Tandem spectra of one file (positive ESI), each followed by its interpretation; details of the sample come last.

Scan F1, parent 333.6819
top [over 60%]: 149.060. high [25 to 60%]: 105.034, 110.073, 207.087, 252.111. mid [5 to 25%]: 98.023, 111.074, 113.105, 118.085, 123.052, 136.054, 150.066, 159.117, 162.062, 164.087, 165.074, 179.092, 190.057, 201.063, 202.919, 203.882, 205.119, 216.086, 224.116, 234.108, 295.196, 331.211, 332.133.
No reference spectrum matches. Formula: undetermined. Low-mass fragments fit 98.023 C4H4NO2+. Eluted at 2.7 min.

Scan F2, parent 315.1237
top [over 60%]: 149.059 [C9H9O2+ (*CCOC(=O)c1ccccc1)]. high [25 to 60%]: 105.034 [C7H5O+ benzoyl]. mid [5 to 25%]: 106.038, 150.063, 181.030, 184.922, 196.944, 271.103, 275.149, 277.898. low [up to 5%]: 167.029, 178.936, 213.069 [C17H9+], 224.896, 230.943, 256.889, 287.894.
Likely Diethylene glycol dibenzoate, O=C(OCCOCCOC(=O)c1ccccc1)c1ccccc1 (C18H18O5, [M+H]+). This scan alone may not settle the call. Eluted at 2.7 min.
Ranked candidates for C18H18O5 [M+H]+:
Diethylene glycol dibenzoate, O=C(OCCOCCOC(=O)c1ccccc1)c1ccccc1 87%
none of these 13%

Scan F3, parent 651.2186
top [over 60%]: 337.104 [C18H18NaO5+]. mid [5 to 25%]: 182.031, 264.995 [C9H6NaO8+], 268.015, 308.954, 338.110, 349.976, 452.467, 474.877, 503.163, 505.405, 602.019, 622.021, 649.315. low [up to 5%]: 284.204, 310.977, 355.112 [C27H15O+], 412.667, 413.012, 443.898, 514.792, 548.694, 557.172, 566.018.
Tentatively Diethylene glycol dibenzoate, O=C(OCCOCCOC(=O)c1ccccc1)c1ccccc1 or a related isomer (C18H18O5, [2M+Na]+). Another ion of the same compound would help confirm this. Eluted at 2.9 min.

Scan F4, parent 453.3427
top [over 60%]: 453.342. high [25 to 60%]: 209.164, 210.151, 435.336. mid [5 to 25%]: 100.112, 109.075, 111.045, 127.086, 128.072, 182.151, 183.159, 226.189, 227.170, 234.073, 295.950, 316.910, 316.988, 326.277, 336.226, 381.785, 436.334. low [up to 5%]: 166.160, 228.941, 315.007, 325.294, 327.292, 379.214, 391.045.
Tentative composition C24H45N4O4+. Eluted at 3.4 min.

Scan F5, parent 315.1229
top [over 60%]: 149.059 [C9H9O2+]. high [25 to 60%]: 105.034 [C7H5O+]. mid [5 to 25%]: 106.039, 150.062, 155.042, 167.023, 220.994, 275.146. low [up to 5%]: 91.055 [C7H7+], 105.073, 150.984, 151.067, 169.047, 195.056, 238.931, 276.166, 294.923.
[M+H]+ of C18H18O5; best candidate, uncertain: Diethylene glycol dibenzoate, O=C(OCCOCCOC(=O)c1ccccc1)c1ccccc1. This scan alone may not settle the call. Eluted at 3.8 min.
Ranked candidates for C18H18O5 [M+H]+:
Diethylene glycol dibenzoate, O=C(OCCOCCOC(=O)c1ccccc1)c1ccccc1 65%
none of these 35%

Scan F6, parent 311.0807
top [over 60%]: 156.076 [C6H10N3O2+ (*Nc1cc(OC)nc(OC)n1)]. high [25 to 60%]: 108.044 [C6H6NO+]. mid [5 to 25%]: 92.049 [C6H6N+ (*c1ccc(N)cc1)], 141.052, 154.061 [C6H8N3O2+ (*Nc1cc(OC)nc(OC)n1)], 155.068, 156.011 [C6H6NO2S+ (*S(=O)(=O)c1ccc(N)cc1)], 157.079, 173.058 [C9H7N3O+•], 218.023 [C6H8N3O4S+ (*S(=O)(=O)Nc1cc(OC)nc(OC)n1)], 230.080, 245.103 [C12H13N4O2+], 311.081 [C12H15N4O4S+ (precursor)]. low [up to 5%]: 109.048, 110.060, 124.051, 127.050, 157.015, 157.048, 246.106.
Likely Sulfadimethoxine, COc1cc(NS(=O)(=O)c2ccc(N)cc2)nc(OC)n1 (C12H14N4O4S, [M+H]+). Likely class: Benzene and substituted derivatives. Eluted at 3.9 min.
Ranked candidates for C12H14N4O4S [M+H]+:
Sulfadimethoxine, COc1cc(NS(=O)(=O)c2ccc(N)cc2)nc(OC)n1 79%
sulphamoprine, COc1cc(OC)nc(NS(=O)(=O)c2ccc(N)cc2)n1 9%
Sulfadoxine, COc1ncnc(NS(=O)(=O)c2ccc(N)cc2)c1OC 5%
none of these 7%

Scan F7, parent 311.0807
top [over 60%]: 156.076 [C6H10N3O2+ (*Nc1cc(OC)nc(OC)n1)]. high [25 to 60%]: 108.045 [C6H6NO+]. mid [5 to 25%]: 92.049 [C6H6N+ (*c1ccc(N)cc1)], 141.054 [C7H9O3+], 154.061 [C6H8N3O2+ (*Nc1cc(OC)nc(OC)n1)], 155.068, 156.011 [C6H6NO2S+ (*S(=O)(=O)c1ccc(N)cc1)], 157.080, 173.059, 218.023 [C6H8N3O4S+ (*S(=O)(=O)Nc1cc(OC)nc(OC)n1)], 230.080, 245.104 [C12H13N4O2+], 311.080 [C12H15N4O4S+ (precursor)]. low [up to 5%]: 109.048, 127.050 [C5H7N2O2+], 157.048, 174.060, 246.106.
Likely Sulfadimethoxine, COc1cc(NS(=O)(=O)c2ccc(N)cc2)nc(OC)n1 (C12H14N4O4S, [M+H]+). Likely class: Benzene and substituted derivatives. Eluted at 3.9 min.
Ranked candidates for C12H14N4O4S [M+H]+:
Sulfadimethoxine, COc1cc(NS(=O)(=O)c2ccc(N)cc2)nc(OC)n1 79%
sulphamoprine, COc1cc(OC)nc(NS(=O)(=O)c2ccc(N)cc2)n1 9%
Sulfadoxine, COc1ncnc(NS(=O)(=O)c2ccc(N)cc2)c1OC 5%
none of these 7%

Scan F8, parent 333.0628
top [over 60%]: 105.032, 149.059 [C9H9O2+]. high [25 to 60%]: 333.062 [C12H14N4NaO4S+ (precursor)]. mid [5 to 25%]: 105.072, 150.064, 170.937, 172.897, 193.073 [C8H9N4O2+], 201.043, 233.052, 274.944, 331.215. low [up to 5%]: 184.007, 256.969, 257.141, 305.885, 306.004.
[M+Na]+ of C12H14N4O4S; best candidate, uncertain: Sulfadimethoxine, COc1cc(NS(=O)(=O)c2ccc(N)cc2)nc(OC)n1. Another ion of the same compound would help confirm this. Eluted at 3.9 min.

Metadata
Sample origin: Homo sapiens
Mass spectrometer: maXis
Clinical group: healthy
Material: breast milk
Extract: methanol-water (4:1)
Method: positive ESI, C18 RP-UPLC, maXis Impact, 5 uL injection
Keywords: breast milk, GNPS, SEED CMI
